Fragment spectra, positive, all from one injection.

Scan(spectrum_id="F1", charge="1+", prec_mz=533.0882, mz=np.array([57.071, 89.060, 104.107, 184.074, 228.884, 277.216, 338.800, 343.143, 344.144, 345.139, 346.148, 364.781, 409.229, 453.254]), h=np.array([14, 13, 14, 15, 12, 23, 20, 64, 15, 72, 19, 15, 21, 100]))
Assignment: Low-mass fragments fit 104.107 C5H14NO+, 89.060 C4H9O2+. No confident formula. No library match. tR 1608 s.

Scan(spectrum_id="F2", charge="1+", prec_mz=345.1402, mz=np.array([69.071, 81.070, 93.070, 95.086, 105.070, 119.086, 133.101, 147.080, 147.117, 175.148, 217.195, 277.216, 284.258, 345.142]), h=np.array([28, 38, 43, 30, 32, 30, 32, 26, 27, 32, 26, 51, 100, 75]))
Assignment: Best ion formula, uncertain: C12H25O11+. Possibly formed in the source. (p = 0.77). tR 1605 s.
Annotated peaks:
- 345.142: C12H25O11+ precursor
- 147.117: C11H15+
- 147.080: C10H11O+
- 133.101: C10H13+
- 119.086: C9H11+
- 105.070: C8H9+
- 95.086: C7H11+
- 93.070: C7H9+
- 81.070: C6H9+
- 69.071: C5H9+

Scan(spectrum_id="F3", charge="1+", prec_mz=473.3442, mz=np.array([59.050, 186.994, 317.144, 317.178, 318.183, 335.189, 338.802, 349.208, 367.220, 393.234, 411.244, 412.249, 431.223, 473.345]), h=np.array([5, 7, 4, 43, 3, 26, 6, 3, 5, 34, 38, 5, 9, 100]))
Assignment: Low-mass fragments fit 59.050 C3H7O+. No confident formula. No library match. tR 1604 s.

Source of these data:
Organism: Bathymodiolus childressi
Mass spectrometer: Q Exactive
Preparation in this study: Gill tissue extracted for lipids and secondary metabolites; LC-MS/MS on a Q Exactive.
Sample: material: gill tissue
Project: Bathymodiolus comp
